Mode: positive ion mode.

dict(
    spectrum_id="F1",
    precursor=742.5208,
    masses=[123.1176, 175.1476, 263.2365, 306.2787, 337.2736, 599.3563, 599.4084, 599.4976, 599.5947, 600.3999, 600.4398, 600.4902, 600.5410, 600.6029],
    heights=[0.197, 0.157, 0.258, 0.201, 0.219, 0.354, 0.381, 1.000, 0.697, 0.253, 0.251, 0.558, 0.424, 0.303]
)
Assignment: By mass alone: 123.1176 C9H15+. It comes off at 579 s.

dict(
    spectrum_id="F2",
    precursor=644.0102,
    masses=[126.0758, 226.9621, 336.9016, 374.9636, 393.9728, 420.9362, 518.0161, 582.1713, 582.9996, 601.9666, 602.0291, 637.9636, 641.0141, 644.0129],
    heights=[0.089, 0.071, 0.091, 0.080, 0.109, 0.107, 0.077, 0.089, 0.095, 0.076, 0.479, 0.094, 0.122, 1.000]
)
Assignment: Losses from the precursor: C3H6 to 601.9666. It comes off at 838 s.

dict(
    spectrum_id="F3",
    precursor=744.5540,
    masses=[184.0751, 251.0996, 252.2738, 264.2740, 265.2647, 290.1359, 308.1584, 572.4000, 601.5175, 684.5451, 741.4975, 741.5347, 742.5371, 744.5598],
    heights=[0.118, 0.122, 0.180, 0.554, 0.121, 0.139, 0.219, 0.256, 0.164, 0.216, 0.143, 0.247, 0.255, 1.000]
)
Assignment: Tentative composition C41H79NO8P+. It comes off at 565 s.

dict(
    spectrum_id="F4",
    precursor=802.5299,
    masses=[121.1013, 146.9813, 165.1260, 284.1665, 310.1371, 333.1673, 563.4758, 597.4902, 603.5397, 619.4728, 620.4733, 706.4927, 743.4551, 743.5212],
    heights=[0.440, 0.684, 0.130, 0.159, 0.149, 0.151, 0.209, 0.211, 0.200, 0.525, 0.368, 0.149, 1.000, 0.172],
    label=["C9H13+", "", "", "C18H22NO2+", "", "", "", "", "", "", "", "C44H69NO4P+ (loss of C2H8O4)", "", "C44H74NO6P+•"]
)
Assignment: Tentative composition C46H77NO8P+. A better scan would help confirm this. Estimated probability 0.73. It comes off at 678 s.

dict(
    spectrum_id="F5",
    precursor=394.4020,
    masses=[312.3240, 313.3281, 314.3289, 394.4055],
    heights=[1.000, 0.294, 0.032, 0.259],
    label=["C20H42NO+ (loss of C6H10)", "", "", "precursor"]
)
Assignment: Tentative composition C26H52NO+. A better scan would help confirm this. Estimated probability 0.81. It comes off at 560 s.

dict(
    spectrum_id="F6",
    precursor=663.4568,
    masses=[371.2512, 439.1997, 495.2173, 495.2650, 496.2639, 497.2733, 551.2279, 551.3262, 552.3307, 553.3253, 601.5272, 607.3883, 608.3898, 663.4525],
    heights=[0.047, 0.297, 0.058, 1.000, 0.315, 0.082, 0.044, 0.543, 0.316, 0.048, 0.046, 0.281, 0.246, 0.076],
    label=["", "", "", "C30H40O4P+ (loss of C12H24)", "", "", "", "C34H48O4P+ (loss of C8H16)", "", "", "", "C38H56O4P+ (loss of C4H8)", "", "precursor"]
)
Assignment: [M+H]+ of C42H63O4P, probably Tris(2,4-di-tert-butylphenyl)phosphate, CC(C)(C)c1ccc(OP(=O)(Oc2ccc(C(C)(C)C)cc2C(C)(C)C)Oc2ccc(C(C)(C)C)cc2C(C)(C)C)c(C(C)(C)C)c1. Class: Organic phosphoric acids and derivatives. Estimated probability 0.81. It comes off at 620 s.
Ranked candidates for C42H63O4P [M+H]+: 0.81 Tris(2,4-di-tert-butylphenyl)phosphate, CC(C)(C)c1ccc(OP(=O)(Oc2ccc(C(C)(C)C)cc2C(C)(C)C)Oc2ccc(C(C)(C)C)cc2C(C)(C)C)c(C(C)(C)C)c1; 0.19 other

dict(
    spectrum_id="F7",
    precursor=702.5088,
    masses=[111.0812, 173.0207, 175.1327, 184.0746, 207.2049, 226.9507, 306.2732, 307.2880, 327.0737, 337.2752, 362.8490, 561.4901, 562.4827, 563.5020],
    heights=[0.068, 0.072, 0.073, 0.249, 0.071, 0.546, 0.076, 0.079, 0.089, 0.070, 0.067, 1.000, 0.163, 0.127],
    label=["C7H11O+", "C3H10O6P+", "C9H19O3+", "", "", "", "", "", "", "C21H37O3+", "", "C36H65O4+ (loss of C2H8NO4P)", "C35H64NO4+ (loss of C3H9O4P)", "C36H67O4+ (loss of C2H6NO4P)"]
)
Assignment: Tentative composition C38H73NO8P+. Class: Glycerophospholipids. Estimated probability 0.86. It comes off at 733 s.

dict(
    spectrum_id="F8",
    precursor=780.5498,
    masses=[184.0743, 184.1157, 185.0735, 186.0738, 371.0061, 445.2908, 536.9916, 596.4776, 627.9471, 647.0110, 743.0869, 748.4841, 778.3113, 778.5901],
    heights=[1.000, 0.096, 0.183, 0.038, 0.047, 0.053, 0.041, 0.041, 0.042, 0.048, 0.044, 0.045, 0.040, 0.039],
    label=["C5H15NO4P+", "", "", "", "", "C20H46O8P+", "", "", "", "", "", "", "", ""]
)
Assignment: Ion C44H79NO8P+, likely [M+H]+ of C44H78NO8P; structure open. Class: Glycerophospholipids. Estimated probability 0.90. It comes off at 723 s.

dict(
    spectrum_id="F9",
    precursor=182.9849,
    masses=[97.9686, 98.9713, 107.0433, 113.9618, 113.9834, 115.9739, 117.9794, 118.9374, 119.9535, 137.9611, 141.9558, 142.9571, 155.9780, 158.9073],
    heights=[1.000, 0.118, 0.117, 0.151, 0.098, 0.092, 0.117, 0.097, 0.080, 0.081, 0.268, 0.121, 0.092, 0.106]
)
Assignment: Likely inorganic or metal-containing ion. A better scan would help confirm this. Estimated probability 0.76. It comes off at 818 s.

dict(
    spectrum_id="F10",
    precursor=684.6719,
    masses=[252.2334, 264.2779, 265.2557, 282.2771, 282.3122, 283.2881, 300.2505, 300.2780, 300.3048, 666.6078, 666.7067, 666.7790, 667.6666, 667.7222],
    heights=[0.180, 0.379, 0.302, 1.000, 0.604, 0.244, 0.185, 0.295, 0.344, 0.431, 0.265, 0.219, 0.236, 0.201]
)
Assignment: Not annotated. It comes off at 558 s.

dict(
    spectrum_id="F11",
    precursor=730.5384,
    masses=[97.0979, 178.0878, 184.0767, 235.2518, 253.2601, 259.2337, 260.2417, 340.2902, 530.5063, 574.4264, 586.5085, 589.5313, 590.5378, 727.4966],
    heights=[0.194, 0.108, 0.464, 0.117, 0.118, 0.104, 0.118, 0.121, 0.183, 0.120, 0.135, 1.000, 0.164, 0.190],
    label=["", "C10H12NO2+", "C12H10NO+", "", "", "", "", "", "", "C31H61NO6P+ (loss of C9H16O2)", "", "C35H74O4P+ (loss of C5H3NO4)", "", ""]
)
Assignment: Ion C40H77NO8P+, likely [M+H]+ of C40H76NO8P; structure open. Class: Glycerophospholipids. Estimated probability 0.75. It comes off at 546 s.

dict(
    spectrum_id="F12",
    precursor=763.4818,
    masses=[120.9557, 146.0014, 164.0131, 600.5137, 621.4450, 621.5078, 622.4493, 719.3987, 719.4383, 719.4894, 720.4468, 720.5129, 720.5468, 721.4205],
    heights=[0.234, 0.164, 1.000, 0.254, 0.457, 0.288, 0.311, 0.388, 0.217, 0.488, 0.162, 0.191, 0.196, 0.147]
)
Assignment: Losses from the precursor: CO2 to 719.4894. It comes off at 578 s.

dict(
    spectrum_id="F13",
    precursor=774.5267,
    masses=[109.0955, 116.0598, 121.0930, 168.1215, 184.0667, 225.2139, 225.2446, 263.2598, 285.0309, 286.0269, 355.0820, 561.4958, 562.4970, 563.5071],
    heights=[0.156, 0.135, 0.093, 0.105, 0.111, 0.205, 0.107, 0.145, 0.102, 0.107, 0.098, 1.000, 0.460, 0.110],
    label=["", "", "", "", "", "", "", "", "C15H10O4P+", "", "", "", "", ""]
)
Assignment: Tentative composition C41H77NO10P+. Estimated probability 0.58. It comes off at 568 s.

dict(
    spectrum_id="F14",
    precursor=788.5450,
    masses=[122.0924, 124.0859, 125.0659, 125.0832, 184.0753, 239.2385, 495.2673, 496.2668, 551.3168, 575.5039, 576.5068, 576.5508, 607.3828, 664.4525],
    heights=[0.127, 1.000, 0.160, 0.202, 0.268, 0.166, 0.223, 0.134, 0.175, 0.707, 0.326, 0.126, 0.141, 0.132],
    label=["", "", "", "", "C12H10NO+", "C16H31O+", "", "C22H43NO9P+", "", "C37H67O4+", "", "", "", "C34H67NO9P+ (loss of C8H12O)"]
)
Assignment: Tentative composition C42H79NO10P+. Class: Glycerophospholipids. Estimated probability 0.84. It comes off at 624 s.

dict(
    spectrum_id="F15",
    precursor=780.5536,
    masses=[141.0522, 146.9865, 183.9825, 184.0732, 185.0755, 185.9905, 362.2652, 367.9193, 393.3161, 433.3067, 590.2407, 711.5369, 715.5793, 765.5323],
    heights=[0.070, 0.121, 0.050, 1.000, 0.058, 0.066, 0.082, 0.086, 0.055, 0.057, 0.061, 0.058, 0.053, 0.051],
    label=["", "", "", "C5H15NO4P+", "", "", "", "", "", "C23H46O5P+", "", "C41H76O7P+ (loss of C3H3NO)", "", ""]
)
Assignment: Probably PC 36:5, C44H78NO8P, as [M+H]+. Estimated probability 0.87. It comes off at 663 s.

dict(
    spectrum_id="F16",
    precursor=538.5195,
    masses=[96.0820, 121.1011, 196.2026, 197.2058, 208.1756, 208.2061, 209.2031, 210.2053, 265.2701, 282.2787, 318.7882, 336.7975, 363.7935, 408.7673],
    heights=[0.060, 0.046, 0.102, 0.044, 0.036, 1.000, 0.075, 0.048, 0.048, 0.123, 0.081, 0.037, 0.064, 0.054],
    label=["C6H10N+", "C9H13+", "", "", "", "C14H26N+", "", "", "", "C18H36NO+", "", "", "", ""]
)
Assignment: A weak lead: Cer 34:1;O2, C34H67NO3, [M+H]+. Estimated probability 0.58. It comes off at 598 s.

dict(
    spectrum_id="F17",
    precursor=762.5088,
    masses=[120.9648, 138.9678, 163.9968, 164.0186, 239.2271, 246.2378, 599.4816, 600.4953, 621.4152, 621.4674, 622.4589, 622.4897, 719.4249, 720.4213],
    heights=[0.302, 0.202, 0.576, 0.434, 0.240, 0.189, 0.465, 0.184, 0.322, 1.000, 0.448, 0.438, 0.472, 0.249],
    label=["", "", "", "", "", "", "", "", "", "", "", "C35H70NNaO4P+ (loss of C6H4O4)", "", ""]
)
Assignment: A weak lead: PE 36:4, C41H74NO8P, [M+Na]+. A better scan would help confirm this. Estimated probability 0.67. It comes off at 572 s.

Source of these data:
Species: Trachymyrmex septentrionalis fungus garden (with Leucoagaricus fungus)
Instrument: maXis
Health: healthy
Method: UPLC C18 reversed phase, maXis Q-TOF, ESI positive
Material: fungus garden
Latitude and longitude as deposited: 33.08 N, 81.77 W
Setting: Georgia (colony collection site)
Extract: dichloromethane-methanol 2:1
Dataset: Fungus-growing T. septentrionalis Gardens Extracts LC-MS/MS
Tags: Trachymyrmex septentrionalis
